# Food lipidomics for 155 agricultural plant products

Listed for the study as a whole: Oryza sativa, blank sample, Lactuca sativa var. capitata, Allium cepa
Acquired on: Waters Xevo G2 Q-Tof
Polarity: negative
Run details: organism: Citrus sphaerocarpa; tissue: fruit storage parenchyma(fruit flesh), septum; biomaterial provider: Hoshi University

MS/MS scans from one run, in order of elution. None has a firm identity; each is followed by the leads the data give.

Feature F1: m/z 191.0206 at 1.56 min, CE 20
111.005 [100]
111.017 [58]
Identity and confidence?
Best ion formula, uncertain: C6H7O7-. Some main peaks are unassigned, so the spectrum may be mixed.

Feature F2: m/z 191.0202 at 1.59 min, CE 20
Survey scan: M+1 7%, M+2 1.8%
111.009 [100] (C5H3O3- (loss of CH4O4))
166.052 [47]
148.079 [22]
What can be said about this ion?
Likely formula C6H8O7 ([M-H]-, ion C6H7O7-).
Structure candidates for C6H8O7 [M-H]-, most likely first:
- Citric acid, O=C(O)CC(O)(CC(=O)O)C(=O)O 0.38
- Glucaro-1,4-lactone, O=C1OC(C(O)C(=O)O)C(O)C1O 0.09
- 4,5-dehydro-glucuronic acid, O=C(O)C1=C(O)C(O)C(O)C(O)O1 0.05
- something else 0.48

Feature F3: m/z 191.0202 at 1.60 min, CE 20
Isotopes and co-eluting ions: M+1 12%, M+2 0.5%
111.008 [100] (C5H3O3- (loss of CH4O4))
111.995 [13]
130.016 [13]
What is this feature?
Likely formula C6H8O7 ([M-H]-, ion C6H7O7-).
Structure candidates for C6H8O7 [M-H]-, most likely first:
- Citric acid, O=C(O)CC(O)(CC(=O)O)C(=O)O 0.44
- Glucaro-1,4-lactone, O=C1OC(C(O)C(=O)O)C(O)C1O 0.10
- Isocitric acid, O=C(O)CC(C(=O)O)C(O)C(=O)O 0.03
- something else 0.43

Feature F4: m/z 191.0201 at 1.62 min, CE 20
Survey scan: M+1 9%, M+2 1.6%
111.009 [100] (C5H3O3- (loss of CH4O4))
112.011 [39]
137.009 [14] (C3H5O6- (loss of C3H2O))
What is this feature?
Likely formula C6H8O7 ([M-H]-, ion C6H7O7-).
Structure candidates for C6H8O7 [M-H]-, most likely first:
- Citric acid, O=C(O)CC(O)(CC(=O)O)C(=O)O 0.44
- Glucaro-1,4-lactone, O=C1OC(C(O)C(=O)O)C(O)C1O 0.07
- 2-[(3R)-3,5,5-trihydroxy-2-oxooxolan-3-yl]acetic acid, O=C(O)CC1(O)CC(O)(O)OC1=O 0.04
- something else 0.45

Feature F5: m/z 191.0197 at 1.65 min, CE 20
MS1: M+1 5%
111.010 [100] (C5H3O3- (loss of CH4O4))
100.970 [31]
Best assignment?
Likely formula C6H8O7 ([M-H]-, ion C6H7O7-). This scan alone may not settle the call.
Structure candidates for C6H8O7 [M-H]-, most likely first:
- Citric acid, O=C(O)CC(O)(CC(=O)O)C(=O)O 0.36
- Glucaro-1,4-lactone, O=C1OC(C(O)C(=O)O)C(O)C1O 0.06
- 2-[(3R)-3,5,5-trihydroxy-2-oxooxolan-3-yl]acetic acid, O=C(O)CC1(O)CC(O)(O)OC1=O 0.03
- something else 0.55

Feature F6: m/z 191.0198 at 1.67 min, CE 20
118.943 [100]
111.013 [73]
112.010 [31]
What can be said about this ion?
Likely formula C6H8O7 ([M-H]-, ion C6H7O7-). Some main peaks are unassigned, so the spectrum may be mixed.

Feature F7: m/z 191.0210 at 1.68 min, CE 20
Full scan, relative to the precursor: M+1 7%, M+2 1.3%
111.004 [100]
137.009 [100] (C3H5O6- (loss of C3H2O))
What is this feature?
Likely formula C6H8O7 ([M-H]-, ion C6H7O7-). This scan alone may not settle the call.
Structure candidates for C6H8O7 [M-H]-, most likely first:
- Citric acid, O=C(O)CC(O)(CC(=O)O)C(=O)O 0.36
- Glucaro-1,4-lactone, O=C1OC(C(O)C(=O)O)C(O)C1O 0.06
- 2-[(3R)-3,5,5-trihydroxy-2-oxooxolan-3-yl]acetic acid, O=C(O)CC1(O)CC(O)(O)OC1=O 0.03
- something else 0.55

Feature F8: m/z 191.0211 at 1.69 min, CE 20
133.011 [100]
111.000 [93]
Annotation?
The ion is C6H7O7-. This scan alone may not settle the call. Some main peaks are unassigned, so the spectrum may be mixed.

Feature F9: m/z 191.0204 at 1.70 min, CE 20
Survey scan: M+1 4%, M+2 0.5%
111.010 [100] (C5H3O3- (loss of CH4O4))
106.899 [74]
What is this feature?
Likely formula C6H8O7 ([M-H]-, ion C6H7O7-). This scan alone may not settle the call.
Structure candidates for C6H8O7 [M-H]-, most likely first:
- Citric acid, O=C(O)CC(O)(CC(=O)O)C(=O)O 0.36
- Glucaro-1,4-lactone, O=C1OC(C(O)C(=O)O)C(O)C1O 0.06
- 2-[(3R)-3,5,5-trihydroxy-2-oxooxolan-3-yl]acetic acid, O=C(O)CC1(O)CC(O)(O)OC1=O 0.03
- something else 0.55

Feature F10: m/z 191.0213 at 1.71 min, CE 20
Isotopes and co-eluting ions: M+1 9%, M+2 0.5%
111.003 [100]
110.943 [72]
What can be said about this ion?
The ion is C6H7O7-. This scan alone may not settle the call. Some main peaks are unassigned, so the spectrum may be mixed.

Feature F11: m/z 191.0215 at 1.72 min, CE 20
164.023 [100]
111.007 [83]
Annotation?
Best ion formula, uncertain: C6H7O7-. This scan alone may not settle the call. Some main peaks are unassigned, so the spectrum may be mixed.

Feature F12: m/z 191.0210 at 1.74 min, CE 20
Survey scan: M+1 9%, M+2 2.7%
111.009 [100] (C5H3O3- (loss of CH4O4))
139.024 [47]
What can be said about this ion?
Likely formula C6H8O7 ([M-H]-, ion C6H7O7-). This scan alone may not settle the call.
Structure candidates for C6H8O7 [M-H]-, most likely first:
- Citric acid, O=C(O)CC(O)(CC(=O)O)C(=O)O 0.36
- Glucaro-1,4-lactone, O=C1OC(C(O)C(=O)O)C(O)C1O 0.06
- 2-[(3R)-3,5,5-trihydroxy-2-oxooxolan-3-yl]acetic acid, O=C(O)CC1(O)CC(O)(O)OC1=O 0.03
- something else 0.55

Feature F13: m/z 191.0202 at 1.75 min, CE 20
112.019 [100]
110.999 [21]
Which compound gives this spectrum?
Best ion formula, uncertain: C6H7O7-. This scan alone may not settle the call. Some main peaks are unassigned, so the spectrum may be mixed.

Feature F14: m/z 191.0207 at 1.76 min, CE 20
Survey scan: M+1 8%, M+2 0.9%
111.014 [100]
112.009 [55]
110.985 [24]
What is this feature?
The ion is C6H7O7-. This scan alone may not settle the call. Some main peaks are unassigned, so the spectrum may be mixed.

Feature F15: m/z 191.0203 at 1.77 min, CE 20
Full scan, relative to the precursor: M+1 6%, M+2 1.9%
111.008 [100] (C5H3O3- (loss of CH4O4))
120.946 [62]
Identity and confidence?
The ion is C6H7O7-. This scan alone may not settle the call.
Structure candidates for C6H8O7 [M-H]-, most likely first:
- Citric acid, O=C(O)CC(O)(CC(=O)O)C(=O)O 0.29
- Glucaro-1,4-lactone, O=C1OC(C(O)C(=O)O)C(O)C1O 0.18
- 4,5-dehydro-glucuronic acid, O=C(O)C1=C(O)C(O)C(O)C(O)O1 0.05
- something else 0.48

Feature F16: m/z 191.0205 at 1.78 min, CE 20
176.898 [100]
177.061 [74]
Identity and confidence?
The ion is C6H7O7-. This scan alone may not settle the call. Some main peaks are unassigned, so the spectrum may be mixed.

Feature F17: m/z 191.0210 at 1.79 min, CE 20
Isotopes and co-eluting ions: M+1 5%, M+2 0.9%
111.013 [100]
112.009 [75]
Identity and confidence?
Best ion formula, uncertain: C6H7O7-. Some main peaks are unassigned, so the spectrum may be mixed.

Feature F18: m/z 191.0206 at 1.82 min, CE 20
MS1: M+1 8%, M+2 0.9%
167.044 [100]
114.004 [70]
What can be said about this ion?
The ion is C6H7O7-. This scan alone may not settle the call. Some main peaks are unassigned, so the spectrum may be mixed.

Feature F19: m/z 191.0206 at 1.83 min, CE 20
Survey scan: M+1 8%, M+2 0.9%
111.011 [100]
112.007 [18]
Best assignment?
The ion is C6H7O7-. This scan alone may not settle the call. Some main peaks are unassigned, so the spectrum may be mixed.
